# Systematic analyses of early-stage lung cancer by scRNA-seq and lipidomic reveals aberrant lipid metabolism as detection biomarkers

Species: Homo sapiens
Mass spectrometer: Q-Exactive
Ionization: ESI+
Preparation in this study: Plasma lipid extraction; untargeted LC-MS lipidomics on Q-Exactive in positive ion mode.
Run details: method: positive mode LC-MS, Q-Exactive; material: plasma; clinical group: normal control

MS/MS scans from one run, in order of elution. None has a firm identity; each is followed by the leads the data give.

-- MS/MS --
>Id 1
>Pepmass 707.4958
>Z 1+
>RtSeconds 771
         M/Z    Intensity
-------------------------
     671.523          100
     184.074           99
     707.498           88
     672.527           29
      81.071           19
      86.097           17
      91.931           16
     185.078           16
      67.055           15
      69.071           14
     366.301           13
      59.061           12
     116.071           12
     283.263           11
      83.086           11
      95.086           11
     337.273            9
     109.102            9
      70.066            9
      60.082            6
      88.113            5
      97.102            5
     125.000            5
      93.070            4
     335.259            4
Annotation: Precursor loses HCl to 671.523. Small ions: 116.071 C5H10NO2+, 109.102 C8H13+, 95.086 C7H11+, 88.113 C5H14N+, 86.097 C5H12N+, 83.086 C6H11+, 81.071 C6H9+, 70.066 C4H8N+, 69.071 C5H9+, 67.055 C5H7+, 60.082 C3H10N+, 59.061 C2H7N2+. No confident formula. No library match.

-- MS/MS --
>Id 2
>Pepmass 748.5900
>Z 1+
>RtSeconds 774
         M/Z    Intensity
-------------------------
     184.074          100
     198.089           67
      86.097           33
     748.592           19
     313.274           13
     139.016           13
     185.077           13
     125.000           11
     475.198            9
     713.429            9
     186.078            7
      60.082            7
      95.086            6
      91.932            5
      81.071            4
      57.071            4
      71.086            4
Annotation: A weak lead: PC 33:0, C41H82NO8P, [M+H]+. This scan alone may not settle the call. Estimated probability 0.66.
Fragment ions: 748.592 C41H83NO8P+ (precursor); 313.274 C19H37O3+; 198.089 C6H17NO4P+; 139.016 C3H8O4P+; 125.000 C2H6O4P+; 95.086 C7H11+; 86.097 C5H12N+; 81.071 C6H9+; 71.086 C5H11+; 60.082 C3H10N+; 57.071 C4H9+

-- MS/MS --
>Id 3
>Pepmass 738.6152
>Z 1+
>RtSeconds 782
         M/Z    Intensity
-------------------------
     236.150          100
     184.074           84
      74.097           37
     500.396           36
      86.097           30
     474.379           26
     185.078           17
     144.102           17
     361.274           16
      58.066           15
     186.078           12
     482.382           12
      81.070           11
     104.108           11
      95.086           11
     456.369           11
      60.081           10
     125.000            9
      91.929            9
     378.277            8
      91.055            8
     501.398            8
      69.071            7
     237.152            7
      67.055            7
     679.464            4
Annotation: Small ions: 104.108 C5H14NO+, 95.086 C7H11+, 91.055 C7H7+, 86.097 C5H12N+, 81.070 C6H9+, 74.097 C4H12N+, 69.071 C5H9+, 67.055 C5H7+, 60.081 C3H10N+, 58.066 C3H8N+. No confident formula. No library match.

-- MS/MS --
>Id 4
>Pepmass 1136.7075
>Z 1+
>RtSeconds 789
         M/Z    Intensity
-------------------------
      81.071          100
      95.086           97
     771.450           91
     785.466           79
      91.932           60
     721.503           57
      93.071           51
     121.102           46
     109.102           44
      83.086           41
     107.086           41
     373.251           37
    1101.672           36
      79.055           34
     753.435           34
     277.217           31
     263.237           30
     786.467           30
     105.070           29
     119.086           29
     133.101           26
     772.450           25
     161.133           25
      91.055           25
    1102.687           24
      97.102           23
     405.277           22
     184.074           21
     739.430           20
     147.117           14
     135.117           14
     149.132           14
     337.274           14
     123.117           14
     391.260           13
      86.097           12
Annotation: Precursor loses H2O + NH3 to 1101.672. Small ions: 161.133 C12H17+, 135.117 C10H15+, 133.101 C10H13+, 123.117 C9H15+, 121.102 C9H13+, 119.086 C9H11+, 109.102 C8H13+, 107.086 C8H11+, 105.070 C8H9+, 97.102 C7H13+, 95.086 C7H11+, 93.071 C7H9+, 91.055 C7H7+, 86.097 C5H12N+, 83.086 C6H11+, 81.071 C6H9+, 79.055 C6H7+. Possible markers: 91.055 (benzyl or tropylium). No confident formula. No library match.

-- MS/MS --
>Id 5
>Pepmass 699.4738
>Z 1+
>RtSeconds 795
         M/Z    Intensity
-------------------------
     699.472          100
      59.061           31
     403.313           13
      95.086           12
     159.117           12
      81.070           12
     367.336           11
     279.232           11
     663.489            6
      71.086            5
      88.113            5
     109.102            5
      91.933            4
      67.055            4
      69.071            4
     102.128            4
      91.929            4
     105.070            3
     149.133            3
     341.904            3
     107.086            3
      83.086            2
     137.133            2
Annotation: Small ions: 149.133 C11H17+, 137.133 C10H17+, 109.102 C8H13+, 107.086 C8H11+, 105.070 C8H9+, 102.128 C6H16N+, 95.086 C7H11+, 88.113 C5H14N+, 83.086 C6H11+, 81.070 C6H9+, 71.086 C5H11+, 69.071 C5H9+, 67.055 C5H7+, 59.061 C2H7N2+. No confident formula. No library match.

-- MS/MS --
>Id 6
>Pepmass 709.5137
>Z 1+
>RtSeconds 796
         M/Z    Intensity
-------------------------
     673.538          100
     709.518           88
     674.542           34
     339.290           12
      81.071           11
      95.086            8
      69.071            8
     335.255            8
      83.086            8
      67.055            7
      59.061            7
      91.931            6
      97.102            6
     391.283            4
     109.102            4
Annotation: Precursor loses HCl to 673.538. Small ions: 97.102 C7H13+, 95.086 C7H11+, 83.086 C6H11+, 81.071 C6H9+, 69.071 C5H9+, 67.055 C5H7+, 59.061 C2H7N2+. No confident formula. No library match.

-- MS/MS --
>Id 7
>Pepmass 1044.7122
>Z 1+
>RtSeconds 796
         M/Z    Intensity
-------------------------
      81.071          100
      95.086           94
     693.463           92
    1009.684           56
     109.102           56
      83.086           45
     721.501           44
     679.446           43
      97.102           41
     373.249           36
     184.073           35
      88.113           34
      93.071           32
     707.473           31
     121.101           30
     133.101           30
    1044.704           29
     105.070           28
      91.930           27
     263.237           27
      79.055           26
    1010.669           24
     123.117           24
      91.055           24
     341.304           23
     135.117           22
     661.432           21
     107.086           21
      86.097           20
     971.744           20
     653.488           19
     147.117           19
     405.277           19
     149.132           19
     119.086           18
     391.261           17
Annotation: Precursor loses H2O + NH3 to 1009.684. Small ions: 147.117 C11H15+, 135.117 C10H15+, 133.101 C10H13+, 123.117 C9H15+, 121.101 C9H13+, 119.086 C9H11+, 109.102 C8H13+, 107.086 C8H11+, 105.070 C8H9+, 97.102 C7H13+, 95.086 C7H11+, 93.071 C7H9+, 91.055 C7H7+, 88.113 C5H14N+, 86.097 C5H12N+, 83.086 C6H11+, 81.071 C6H9+, 79.055 C6H7+. Possible markers: 91.055 (benzyl or tropylium). No confident formula. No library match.

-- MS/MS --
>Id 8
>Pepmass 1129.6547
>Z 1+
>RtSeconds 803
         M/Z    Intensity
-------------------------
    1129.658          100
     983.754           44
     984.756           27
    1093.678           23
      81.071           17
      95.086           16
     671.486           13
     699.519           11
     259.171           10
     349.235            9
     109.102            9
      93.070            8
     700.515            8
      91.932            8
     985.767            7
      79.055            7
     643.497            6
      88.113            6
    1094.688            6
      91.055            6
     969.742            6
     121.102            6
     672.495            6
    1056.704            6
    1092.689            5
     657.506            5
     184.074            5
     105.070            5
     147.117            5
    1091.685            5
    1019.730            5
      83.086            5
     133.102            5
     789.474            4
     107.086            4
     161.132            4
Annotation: Precursor loses HCl to 1093.678. Small ions: 147.117 C11H15+, 133.102 C10H13+, 121.102 C9H13+, 109.102 C8H13+, 107.086 C8H11+, 105.070 C8H9+, 95.086 C7H11+, 93.070 C7H9+, 91.055 C7H7+, 88.113 C5H14N+, 83.086 C6H11+, 81.071 C6H9+, 79.055 C6H7+. No confident formula. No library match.

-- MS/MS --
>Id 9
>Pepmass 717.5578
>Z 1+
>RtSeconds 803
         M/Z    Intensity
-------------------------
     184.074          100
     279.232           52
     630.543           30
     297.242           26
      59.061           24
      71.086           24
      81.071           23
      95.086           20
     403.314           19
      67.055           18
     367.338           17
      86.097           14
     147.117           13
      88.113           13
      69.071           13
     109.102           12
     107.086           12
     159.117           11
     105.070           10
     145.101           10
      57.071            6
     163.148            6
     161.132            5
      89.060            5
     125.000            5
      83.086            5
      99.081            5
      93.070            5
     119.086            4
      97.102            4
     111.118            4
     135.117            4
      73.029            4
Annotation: Small ions: 109.102 C8H13+, 107.086 C8H11+, 105.070 C8H9+, 95.086 C7H11+, 89.060 C4H9O2+, 88.113 C5H14N+, 86.097 C5H12N+, 81.071 C6H9+, 71.086 C5H11+, 69.071 C5H9+, 67.055 C5H7+, 59.061 C2H7N2+, 57.071 C4H9+. No confident formula. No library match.

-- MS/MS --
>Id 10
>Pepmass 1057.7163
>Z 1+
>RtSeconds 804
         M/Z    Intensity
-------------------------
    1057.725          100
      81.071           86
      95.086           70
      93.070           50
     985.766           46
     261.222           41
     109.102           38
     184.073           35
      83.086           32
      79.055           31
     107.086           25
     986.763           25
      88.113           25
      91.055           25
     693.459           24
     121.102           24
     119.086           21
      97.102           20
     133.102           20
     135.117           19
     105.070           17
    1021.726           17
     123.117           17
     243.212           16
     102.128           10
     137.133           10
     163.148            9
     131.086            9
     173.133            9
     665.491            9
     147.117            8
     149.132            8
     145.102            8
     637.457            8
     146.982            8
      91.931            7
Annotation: Small ions: 147.117 C11H15+, 145.102 C11H13+, 137.133 C10H17+, 135.117 C10H15+, 133.102 C10H13+, 131.086 C10H11+, 121.102 C9H13+, 119.086 C9H11+, 109.102 C8H13+, 107.086 C8H11+, 105.070 C8H9+, 102.128 C6H16N+, 97.102 C7H13+, 95.086 C7H11+, 93.070 C7H9+, 91.055 C7H7+, 88.113 C5H14N+, 83.086 C6H11+, 81.071 C6H9+, 79.055 C6H7+. Possible markers: 91.055 (benzyl or tropylium). No confident formula. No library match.

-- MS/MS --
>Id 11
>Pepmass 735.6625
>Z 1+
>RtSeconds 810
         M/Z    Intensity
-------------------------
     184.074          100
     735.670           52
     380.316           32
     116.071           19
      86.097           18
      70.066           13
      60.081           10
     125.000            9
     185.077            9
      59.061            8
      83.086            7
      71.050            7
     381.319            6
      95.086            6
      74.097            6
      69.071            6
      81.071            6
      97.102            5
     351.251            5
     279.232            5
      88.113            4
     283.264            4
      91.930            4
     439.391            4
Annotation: Small ions: 116.071 C5H10NO2+, 97.102 C7H13+, 95.086 C7H11+, 86.097 C5H12N+, 83.086 C6H11+, 81.071 C6H9+, 74.097 C4H12N+, 70.066 C4H8N+, 69.071 C5H9+, 60.081 C3H10N+, 59.061 C2H7N2+. No confident formula. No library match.

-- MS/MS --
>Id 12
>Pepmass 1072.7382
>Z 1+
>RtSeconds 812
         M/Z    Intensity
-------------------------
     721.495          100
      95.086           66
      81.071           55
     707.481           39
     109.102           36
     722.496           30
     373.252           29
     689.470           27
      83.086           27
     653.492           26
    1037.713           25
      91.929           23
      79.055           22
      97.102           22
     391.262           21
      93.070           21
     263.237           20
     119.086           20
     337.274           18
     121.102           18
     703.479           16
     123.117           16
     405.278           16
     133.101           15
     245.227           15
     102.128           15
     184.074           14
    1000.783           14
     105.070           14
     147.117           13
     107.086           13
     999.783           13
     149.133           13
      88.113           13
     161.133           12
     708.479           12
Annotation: Small ions: 161.133 C12H17+, 149.133 C11H17+, 147.117 C11H15+, 123.117 C9H15+, 121.102 C9H13+, 119.086 C9H11+, 109.102 C8H13+, 107.086 C8H11+, 105.070 C8H9+, 102.128 C6H16N+, 97.102 C7H13+, 95.086 C7H11+, 93.070 C7H9+, 88.113 C5H14N+, 83.086 C6H11+, 81.071 C6H9+, 79.055 C6H7+. No confident formula. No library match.

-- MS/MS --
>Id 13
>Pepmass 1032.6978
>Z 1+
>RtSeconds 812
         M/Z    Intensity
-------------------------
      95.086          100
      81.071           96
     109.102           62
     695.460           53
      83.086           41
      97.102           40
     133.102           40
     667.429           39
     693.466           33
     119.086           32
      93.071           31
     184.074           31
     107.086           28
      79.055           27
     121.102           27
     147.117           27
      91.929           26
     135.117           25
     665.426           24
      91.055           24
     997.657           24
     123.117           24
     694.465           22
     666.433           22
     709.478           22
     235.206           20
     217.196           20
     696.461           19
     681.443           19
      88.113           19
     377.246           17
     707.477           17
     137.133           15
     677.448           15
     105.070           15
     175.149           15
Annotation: Small ions: 137.133 C10H17+, 135.117 C10H15+, 133.102 C10H13+, 123.117 C9H15+, 121.102 C9H13+, 119.086 C9H11+, 109.102 C8H13+, 107.086 C8H11+, 105.070 C8H9+, 97.102 C7H13+, 95.086 C7H11+, 93.071 C7H9+, 91.055 C7H7+, 88.113 C5H14N+, 83.086 C6H11+, 81.071 C6H9+, 79.055 C6H7+. Possible markers: 91.055 (benzyl or tropylium). No confident formula. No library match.

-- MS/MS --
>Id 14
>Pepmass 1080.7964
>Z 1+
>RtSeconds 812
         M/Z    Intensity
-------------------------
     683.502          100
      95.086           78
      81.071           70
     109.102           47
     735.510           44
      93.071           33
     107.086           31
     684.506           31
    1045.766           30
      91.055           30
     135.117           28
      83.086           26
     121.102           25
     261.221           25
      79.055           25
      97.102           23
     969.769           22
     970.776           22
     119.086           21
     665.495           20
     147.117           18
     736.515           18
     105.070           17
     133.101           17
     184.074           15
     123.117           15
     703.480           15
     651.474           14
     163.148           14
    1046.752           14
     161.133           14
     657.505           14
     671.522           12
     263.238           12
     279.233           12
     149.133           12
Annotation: Precursor loses H2O + NH3 to 1045.766. Small ions: 161.133 C12H17+, 135.117 C10H15+, 133.101 C10H13+, 123.117 C9H15+, 121.102 C9H13+, 119.086 C9H11+, 109.102 C8H13+, 107.086 C8H11+, 105.070 C8H9+, 97.102 C7H13+, 95.086 C7H11+, 93.071 C7H9+, 91.055 C7H7+, 83.086 C6H11+, 81.071 C6H9+, 79.055 C6H7+. Possible markers: 91.055 (benzyl or tropylium). No confident formula. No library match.

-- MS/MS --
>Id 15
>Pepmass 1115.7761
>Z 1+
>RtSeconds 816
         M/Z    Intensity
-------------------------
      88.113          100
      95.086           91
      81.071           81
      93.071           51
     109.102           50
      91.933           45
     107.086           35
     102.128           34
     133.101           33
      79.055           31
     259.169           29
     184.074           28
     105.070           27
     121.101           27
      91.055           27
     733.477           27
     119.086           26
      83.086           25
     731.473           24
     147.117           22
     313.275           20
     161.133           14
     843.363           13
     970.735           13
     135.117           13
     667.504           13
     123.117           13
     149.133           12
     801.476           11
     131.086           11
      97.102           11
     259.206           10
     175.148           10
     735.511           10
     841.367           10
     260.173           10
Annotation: Small ions: 161.133 C12H17+, 149.133 C11H17+, 147.117 C11H15+, 135.117 C10H15+, 133.101 C10H13+, 131.086 C10H11+, 123.117 C9H15+, 121.101 C9H13+, 119.086 C9H11+, 109.102 C8H13+, 107.086 C8H11+, 105.070 C8H9+, 102.128 C6H16N+, 97.102 C7H13+, 95.086 C7H11+, 93.071 C7H9+, 91.055 C7H7+, 88.113 C5H14N+, 83.086 C6H11+, 81.071 C6H9+, 79.055 C6H7+. Possible markers: 91.055 (benzyl or tropylium). No confident formula. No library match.
